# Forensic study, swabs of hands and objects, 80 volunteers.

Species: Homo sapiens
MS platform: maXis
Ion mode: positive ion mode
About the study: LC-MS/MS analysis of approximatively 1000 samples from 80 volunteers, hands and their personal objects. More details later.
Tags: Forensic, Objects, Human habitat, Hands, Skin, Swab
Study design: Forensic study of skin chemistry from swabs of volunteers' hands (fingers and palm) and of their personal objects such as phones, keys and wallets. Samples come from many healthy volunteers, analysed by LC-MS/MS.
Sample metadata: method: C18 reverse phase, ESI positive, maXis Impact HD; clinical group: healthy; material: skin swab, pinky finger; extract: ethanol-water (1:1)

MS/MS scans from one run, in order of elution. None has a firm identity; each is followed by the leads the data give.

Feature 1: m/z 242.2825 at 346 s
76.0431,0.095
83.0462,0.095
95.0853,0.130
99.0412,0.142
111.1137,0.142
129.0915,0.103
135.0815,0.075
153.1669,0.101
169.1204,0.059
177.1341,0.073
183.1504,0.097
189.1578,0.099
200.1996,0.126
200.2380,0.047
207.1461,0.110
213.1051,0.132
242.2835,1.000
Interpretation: Ion formula probably C16H36N+. A better scan would help confirm this.

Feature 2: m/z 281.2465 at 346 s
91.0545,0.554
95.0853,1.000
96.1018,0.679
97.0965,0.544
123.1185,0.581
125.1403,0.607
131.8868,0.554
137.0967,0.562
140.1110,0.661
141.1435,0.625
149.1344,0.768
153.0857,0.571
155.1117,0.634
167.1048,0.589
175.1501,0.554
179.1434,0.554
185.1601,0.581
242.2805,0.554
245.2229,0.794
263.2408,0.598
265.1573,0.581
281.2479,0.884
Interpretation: Ion formula C18H33O2+; adduct and structure open. Some main peaks are unassigned, so the spectrum may be mixed.

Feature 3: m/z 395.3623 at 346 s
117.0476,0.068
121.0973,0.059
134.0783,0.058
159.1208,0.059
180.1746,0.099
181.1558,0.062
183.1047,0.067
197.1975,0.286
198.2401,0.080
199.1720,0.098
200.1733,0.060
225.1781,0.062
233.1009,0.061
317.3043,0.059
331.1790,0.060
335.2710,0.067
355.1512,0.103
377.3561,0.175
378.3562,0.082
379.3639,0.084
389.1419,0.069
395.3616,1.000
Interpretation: No confident match or formula.

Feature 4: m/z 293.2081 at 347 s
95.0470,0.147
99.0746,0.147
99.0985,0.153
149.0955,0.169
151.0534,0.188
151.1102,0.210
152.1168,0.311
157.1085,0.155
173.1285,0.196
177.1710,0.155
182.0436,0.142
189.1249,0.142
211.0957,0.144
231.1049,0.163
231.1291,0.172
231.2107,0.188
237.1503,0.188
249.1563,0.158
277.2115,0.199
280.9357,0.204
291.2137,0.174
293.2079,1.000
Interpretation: Ion formula probably C18H29O3+. A better scan would help confirm this. Some main peaks are unassigned, so the spectrum may be mixed.

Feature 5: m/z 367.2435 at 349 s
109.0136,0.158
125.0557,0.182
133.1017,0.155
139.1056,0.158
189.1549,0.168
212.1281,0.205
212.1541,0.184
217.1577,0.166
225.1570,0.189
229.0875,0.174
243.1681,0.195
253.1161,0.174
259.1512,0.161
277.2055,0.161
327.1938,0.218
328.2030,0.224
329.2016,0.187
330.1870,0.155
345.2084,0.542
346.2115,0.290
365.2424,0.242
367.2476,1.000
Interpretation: By mass alone: 133.1017 C10H13+.

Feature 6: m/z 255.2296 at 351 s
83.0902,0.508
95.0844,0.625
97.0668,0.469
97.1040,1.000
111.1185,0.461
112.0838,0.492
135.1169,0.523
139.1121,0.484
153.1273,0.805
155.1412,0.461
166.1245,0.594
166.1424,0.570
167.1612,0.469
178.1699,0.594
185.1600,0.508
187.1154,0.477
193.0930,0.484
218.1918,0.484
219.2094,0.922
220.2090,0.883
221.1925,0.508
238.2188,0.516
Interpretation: Ion formula C16H31O2+; adduct and structure open. A better scan would help confirm this. Some main peaks are unassigned, so the spectrum may be mixed.

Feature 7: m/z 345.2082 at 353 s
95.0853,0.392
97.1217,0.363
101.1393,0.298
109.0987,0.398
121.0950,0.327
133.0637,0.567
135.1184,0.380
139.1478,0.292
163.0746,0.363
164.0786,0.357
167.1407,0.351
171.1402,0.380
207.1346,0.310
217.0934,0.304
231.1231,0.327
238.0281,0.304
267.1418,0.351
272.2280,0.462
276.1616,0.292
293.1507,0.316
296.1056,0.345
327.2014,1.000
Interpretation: By mass alone: 139.1478 C10H19+, 95.0853 C7H11+.

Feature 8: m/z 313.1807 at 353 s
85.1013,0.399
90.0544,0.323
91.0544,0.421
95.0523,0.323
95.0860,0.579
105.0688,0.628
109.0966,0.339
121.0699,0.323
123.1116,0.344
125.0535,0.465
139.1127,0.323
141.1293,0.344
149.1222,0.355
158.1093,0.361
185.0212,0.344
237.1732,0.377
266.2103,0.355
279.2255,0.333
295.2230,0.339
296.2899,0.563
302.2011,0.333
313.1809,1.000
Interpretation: Ion formula probably C20H25O3+. The call may need more than this one scan. Some main peaks are unassigned, so the spectrum may be mixed.

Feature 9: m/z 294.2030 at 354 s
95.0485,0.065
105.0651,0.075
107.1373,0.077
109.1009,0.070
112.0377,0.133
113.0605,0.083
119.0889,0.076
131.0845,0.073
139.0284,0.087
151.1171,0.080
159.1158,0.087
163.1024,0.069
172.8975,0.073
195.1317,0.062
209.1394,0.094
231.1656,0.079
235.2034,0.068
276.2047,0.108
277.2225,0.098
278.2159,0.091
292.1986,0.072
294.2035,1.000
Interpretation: Ion formula C15H29NNaO3+; adduct and structure open. Another ion of the same compound would help confirm this.

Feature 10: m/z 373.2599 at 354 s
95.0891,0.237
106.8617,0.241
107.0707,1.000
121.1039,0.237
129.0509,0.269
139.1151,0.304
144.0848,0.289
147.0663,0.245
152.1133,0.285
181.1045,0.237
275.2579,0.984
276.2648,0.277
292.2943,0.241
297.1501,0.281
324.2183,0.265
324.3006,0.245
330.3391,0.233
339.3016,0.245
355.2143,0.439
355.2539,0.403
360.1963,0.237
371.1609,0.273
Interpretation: Ion formula probably C20H37O6+. A better scan would help confirm this. Some main peaks are unassigned, so the spectrum may be mixed.

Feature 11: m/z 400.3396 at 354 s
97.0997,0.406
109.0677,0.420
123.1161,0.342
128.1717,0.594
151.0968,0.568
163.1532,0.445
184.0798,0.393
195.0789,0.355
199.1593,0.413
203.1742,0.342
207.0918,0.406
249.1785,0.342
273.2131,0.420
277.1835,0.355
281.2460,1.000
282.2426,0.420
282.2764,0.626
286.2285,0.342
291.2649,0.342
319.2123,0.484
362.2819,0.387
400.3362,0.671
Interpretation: Ion formula probably C23H46NO4+. Some main peaks are unassigned, so the spectrum may be mixed.

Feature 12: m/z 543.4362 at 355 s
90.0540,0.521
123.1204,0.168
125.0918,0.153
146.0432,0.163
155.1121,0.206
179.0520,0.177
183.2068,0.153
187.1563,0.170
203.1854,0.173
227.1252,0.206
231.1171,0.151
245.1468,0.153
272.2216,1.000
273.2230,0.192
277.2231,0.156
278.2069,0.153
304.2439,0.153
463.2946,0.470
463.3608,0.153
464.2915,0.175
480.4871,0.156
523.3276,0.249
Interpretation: Ion formula probably C30H59N2O6+. Some main peaks are unassigned, so the spectrum may be mixed.

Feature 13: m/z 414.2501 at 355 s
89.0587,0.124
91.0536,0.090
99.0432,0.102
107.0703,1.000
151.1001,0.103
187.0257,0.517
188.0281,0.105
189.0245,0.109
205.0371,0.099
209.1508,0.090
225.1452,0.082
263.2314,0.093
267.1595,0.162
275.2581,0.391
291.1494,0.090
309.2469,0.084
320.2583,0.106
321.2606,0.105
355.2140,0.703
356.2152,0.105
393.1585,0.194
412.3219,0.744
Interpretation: C18H40NO7S+; most likely C18H36O7S as [M+NH4]+. No structure assigned. A better scan would help confirm this. Estimated probability 0.77.
Ranked candidates for C18H36O7S [M+NH4]+: CCCCCCCCCCCCOCCOCCOS(=O)(=O)OC(C)=O (in silico) 0.12; none of these 0.88
Fragment ions: 89.0587 = C4H9O2+; 91.0536 = C7H7+; 99.0432 = C5H7O2+; 107.0703 = C4H11O3+; 267.1595 = C15H23O4+ loss of C3H17NO3S; 275.2581 = C16H35O3+ loss of C2H5NO4S; 321.2606 = C17H37O5+ loss of CH3NO2S; 355.2140 = C16H35O6S+ loss of C2H5NO

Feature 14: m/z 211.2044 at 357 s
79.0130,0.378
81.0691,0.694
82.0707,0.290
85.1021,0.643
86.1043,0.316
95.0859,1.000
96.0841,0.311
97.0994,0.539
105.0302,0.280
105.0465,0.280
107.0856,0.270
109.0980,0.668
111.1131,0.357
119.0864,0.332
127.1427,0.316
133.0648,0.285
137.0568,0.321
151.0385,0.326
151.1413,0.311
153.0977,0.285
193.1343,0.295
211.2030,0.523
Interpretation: By mass alone: 95.0859 C7H11+, 81.0691 C6H9+.

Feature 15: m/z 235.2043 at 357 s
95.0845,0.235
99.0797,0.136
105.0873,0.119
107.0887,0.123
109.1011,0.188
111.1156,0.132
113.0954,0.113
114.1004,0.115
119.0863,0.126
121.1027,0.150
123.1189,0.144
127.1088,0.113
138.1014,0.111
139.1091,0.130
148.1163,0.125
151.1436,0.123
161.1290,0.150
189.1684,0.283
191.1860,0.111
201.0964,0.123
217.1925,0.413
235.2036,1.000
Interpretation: Ion formula C16H27O+; adduct and structure open.

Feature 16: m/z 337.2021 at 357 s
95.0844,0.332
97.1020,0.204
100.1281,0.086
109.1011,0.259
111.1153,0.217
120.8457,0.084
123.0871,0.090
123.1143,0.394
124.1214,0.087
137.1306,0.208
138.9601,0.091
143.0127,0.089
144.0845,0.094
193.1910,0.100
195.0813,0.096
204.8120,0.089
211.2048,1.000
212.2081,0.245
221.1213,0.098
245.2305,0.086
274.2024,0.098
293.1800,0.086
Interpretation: Ion formula probably C16H33O5S+. Another ion of the same compound would help confirm this. Estimated probability 0.70.
Fragment ions: 95.0844 = C7H11+; 97.1020 = C7H13+; 109.1011 = C8H13+; 211.2048 = C14H27O+ loss of C2H6O4S; 221.1213 = C10H21O3S+ loss of C6H12O2

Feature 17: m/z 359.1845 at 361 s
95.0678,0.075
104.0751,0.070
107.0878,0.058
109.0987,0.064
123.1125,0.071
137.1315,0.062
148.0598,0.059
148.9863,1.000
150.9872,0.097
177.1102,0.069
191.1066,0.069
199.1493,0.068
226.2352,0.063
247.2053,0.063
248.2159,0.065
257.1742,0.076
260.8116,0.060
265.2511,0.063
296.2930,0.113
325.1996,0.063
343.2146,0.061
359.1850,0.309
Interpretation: By mass alone: 137.1315 C10H17+.

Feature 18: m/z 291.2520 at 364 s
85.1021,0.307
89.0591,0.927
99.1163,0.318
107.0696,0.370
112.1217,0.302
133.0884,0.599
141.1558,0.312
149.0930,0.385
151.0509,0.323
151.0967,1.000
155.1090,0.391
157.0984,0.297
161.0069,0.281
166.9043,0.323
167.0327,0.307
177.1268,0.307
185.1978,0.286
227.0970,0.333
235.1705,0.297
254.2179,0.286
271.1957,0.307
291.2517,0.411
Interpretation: C16H35O4+; most likely C16H34O4 as [M+H]+. No structure assigned. Some main peaks are unassigned, so the spectrum may be mixed.

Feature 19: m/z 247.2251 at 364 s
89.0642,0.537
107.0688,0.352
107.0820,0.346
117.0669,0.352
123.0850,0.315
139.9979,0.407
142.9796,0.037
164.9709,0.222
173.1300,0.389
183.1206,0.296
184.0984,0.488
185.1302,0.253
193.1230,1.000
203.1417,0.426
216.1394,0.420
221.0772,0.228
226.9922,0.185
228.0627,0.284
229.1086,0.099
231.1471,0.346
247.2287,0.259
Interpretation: Ion formula C14H31O3+; adduct and structure open. A better scan would help confirm this. Some main peaks are unassigned, so the spectrum may be mixed.

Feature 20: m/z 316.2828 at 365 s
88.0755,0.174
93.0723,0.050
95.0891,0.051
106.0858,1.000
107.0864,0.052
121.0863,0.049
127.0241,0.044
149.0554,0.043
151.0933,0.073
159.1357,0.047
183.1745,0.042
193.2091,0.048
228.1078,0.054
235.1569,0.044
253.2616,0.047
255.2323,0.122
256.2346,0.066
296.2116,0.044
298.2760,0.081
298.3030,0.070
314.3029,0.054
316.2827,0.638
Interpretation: C18H38NO3+; most likely C18H37NO3 as [M+H]+. No structure assigned. Likely class: Fatty Acyls. Estimated probability 0.82.
Fragment ions: 88.0755 = C4H10NO+; 106.0858 = C4H12NO2+; 121.0863 = C5H13O3+ loss of C13H25N; 183.1745 = C12H23O+ loss of C6H15NO2; 255.2323 = C16H31O2+ loss of C2H7NO; 316.2827 = C18H38NO3+ (precursor)

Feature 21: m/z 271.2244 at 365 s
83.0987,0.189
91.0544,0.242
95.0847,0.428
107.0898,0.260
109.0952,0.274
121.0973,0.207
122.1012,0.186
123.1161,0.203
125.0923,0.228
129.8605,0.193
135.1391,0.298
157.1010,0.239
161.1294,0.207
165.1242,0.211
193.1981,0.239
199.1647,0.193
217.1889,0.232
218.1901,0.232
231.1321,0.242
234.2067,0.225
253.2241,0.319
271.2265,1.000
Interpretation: Ion formula probably C16H31O3+. A better scan would help confirm this. Some main peaks are unassigned, so the spectrum may be mixed.

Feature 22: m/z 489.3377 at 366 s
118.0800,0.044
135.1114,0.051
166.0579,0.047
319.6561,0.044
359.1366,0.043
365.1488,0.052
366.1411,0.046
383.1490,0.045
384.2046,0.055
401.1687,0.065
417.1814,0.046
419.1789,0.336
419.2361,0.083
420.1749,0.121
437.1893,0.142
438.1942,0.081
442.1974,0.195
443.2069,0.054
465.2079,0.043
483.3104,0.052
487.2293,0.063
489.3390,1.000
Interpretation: By mass alone: 135.1114 C5H15N2O2+.
